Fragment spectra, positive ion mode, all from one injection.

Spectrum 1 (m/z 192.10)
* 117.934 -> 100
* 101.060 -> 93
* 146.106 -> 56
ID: Likely inorganic or metal-containing ion. This scan alone may not settle the call. Observed at 12.3 min.

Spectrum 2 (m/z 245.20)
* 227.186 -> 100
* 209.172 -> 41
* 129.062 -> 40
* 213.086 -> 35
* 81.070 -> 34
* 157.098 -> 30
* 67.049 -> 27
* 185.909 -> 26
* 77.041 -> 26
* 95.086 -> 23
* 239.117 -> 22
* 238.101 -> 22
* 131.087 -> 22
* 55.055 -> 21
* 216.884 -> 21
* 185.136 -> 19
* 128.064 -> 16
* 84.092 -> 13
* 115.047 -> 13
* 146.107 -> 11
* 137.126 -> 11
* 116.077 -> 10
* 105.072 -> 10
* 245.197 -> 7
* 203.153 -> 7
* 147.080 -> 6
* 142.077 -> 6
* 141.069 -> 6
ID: No confident match or formula. Observed at 12.4 min.

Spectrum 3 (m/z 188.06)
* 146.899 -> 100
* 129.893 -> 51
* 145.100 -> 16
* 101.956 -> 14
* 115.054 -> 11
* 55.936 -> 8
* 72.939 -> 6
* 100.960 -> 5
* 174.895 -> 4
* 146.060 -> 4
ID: Likely inorganic or metal-containing ion. Observed at 12.4 min.

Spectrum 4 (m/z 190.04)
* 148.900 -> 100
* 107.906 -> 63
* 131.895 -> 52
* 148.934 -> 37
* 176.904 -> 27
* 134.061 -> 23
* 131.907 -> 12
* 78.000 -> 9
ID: Likely inorganic or metal-containing ion. Observed at 12.4 min.

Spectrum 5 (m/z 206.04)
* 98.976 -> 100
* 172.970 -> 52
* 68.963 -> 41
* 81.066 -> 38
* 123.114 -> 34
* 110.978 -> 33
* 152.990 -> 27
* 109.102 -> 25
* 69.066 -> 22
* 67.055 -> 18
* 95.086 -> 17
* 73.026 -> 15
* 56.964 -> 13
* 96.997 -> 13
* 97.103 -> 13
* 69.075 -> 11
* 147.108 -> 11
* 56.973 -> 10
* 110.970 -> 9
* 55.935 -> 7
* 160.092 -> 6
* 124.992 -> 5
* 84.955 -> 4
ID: Likely inorganic or metal-containing ion. This scan alone may not settle the call. Observed at 12.5 min.

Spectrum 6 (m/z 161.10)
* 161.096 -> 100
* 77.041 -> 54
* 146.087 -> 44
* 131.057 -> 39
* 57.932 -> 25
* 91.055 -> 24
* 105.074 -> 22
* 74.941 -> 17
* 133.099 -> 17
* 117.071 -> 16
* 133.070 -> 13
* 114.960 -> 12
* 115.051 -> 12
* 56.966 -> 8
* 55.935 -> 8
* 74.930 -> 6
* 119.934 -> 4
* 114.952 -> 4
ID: Likely inorganic or metal-containing ion. This scan alone may not settle the call. Observed at 12.5 min.

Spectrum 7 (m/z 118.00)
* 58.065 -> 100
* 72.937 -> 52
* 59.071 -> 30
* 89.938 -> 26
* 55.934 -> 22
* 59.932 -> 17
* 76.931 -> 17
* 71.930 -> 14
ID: Likely inorganic or metal-containing ion. Observed at 12.6 min.

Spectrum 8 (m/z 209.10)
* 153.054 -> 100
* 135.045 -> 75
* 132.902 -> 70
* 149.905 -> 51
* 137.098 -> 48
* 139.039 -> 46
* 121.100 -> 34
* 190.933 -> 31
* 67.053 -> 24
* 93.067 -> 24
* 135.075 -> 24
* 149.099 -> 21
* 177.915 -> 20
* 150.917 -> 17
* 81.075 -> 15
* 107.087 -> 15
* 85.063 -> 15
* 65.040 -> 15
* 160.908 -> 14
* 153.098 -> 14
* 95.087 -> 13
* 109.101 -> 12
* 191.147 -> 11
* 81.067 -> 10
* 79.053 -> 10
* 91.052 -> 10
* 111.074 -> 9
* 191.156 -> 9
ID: Likely inorganic or metal-containing ion. This scan alone may not settle the call. Observed at 12.7 min.

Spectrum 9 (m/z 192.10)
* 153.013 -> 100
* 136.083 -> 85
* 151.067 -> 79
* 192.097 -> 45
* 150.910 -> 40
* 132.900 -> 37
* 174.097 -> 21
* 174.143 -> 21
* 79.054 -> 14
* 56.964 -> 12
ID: Likely inorganic or metal-containing ion. This scan alone may not settle the call. Observed at 12.7 min.

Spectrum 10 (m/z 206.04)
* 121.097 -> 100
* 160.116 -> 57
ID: Likely inorganic or metal-containing ion. This scan alone may not settle the call. Observed at 12.8 min.

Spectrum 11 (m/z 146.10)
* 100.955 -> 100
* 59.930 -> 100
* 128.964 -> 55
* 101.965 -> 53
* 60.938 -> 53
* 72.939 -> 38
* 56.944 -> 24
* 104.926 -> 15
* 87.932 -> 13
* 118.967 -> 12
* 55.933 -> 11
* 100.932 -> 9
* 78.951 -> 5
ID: Likely inorganic or metal-containing ion. Observed at 12.8 min.

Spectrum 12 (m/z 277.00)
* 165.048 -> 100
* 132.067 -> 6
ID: Unassigned. Observed at 12.8 min.

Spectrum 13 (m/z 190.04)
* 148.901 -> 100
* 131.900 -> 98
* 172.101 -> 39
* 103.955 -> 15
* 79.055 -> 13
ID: Likely inorganic or metal-containing ion. This scan alone may not settle the call. Observed at 12.8 min.

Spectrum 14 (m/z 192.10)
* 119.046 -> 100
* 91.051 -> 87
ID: Likely inorganic or metal-containing ion. This scan alone may not settle the call. Observed at 12.8 min.

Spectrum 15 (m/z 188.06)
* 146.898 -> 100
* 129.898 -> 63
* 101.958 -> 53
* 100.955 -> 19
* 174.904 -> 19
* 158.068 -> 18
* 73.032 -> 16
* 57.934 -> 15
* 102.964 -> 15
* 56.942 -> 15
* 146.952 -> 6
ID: Likely inorganic or metal-containing ion. Observed at 12.9 min.

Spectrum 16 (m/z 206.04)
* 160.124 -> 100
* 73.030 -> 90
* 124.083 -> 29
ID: Likely siloxane background ion. This scan alone may not settle the call. Observed at 12.9 min.

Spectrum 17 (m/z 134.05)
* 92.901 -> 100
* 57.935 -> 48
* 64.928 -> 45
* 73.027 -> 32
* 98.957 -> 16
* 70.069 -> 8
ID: Likely inorganic or metal-containing ion. Observed at 12.9 min.

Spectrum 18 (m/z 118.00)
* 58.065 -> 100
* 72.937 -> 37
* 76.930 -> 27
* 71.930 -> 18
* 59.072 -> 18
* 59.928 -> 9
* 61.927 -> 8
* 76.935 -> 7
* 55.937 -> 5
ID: Likely inorganic or metal-containing ion. This scan alone may not settle the call. Observed at 13.0 min.

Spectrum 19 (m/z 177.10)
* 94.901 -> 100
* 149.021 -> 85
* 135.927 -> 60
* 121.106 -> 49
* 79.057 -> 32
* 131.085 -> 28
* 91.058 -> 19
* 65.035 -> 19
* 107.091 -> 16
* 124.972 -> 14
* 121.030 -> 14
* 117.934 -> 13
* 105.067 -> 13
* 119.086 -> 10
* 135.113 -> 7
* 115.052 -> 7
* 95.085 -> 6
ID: Unassigned. Observed at 13.0 min.

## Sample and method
Organism: Mus musculus
Mass spectrometer: ABI Sciex 5600 TripleTOF
Study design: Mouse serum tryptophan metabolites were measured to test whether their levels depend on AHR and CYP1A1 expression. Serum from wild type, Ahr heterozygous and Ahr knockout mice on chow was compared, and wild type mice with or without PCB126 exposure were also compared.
Material: serum
Genotype: wild type
Treatment: untreated control
Run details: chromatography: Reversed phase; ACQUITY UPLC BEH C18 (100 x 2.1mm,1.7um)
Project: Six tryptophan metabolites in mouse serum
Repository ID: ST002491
